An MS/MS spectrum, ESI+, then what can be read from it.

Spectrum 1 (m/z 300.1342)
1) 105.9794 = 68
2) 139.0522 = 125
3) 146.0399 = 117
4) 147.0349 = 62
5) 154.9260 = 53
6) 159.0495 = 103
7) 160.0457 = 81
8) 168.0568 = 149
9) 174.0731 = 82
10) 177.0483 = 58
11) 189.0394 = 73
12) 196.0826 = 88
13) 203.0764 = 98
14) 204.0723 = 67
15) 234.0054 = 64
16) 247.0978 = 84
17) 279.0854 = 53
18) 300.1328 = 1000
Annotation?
No formula scored well. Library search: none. RT 3.1 min.

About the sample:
Species: Homo sapiens
Acquired on: maXis impact HD
Sample: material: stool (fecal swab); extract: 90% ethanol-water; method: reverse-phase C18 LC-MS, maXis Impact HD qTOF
Study: American Gut Phase 1 - Metabolomics
Keywords: human, stool, fecal, metabolome
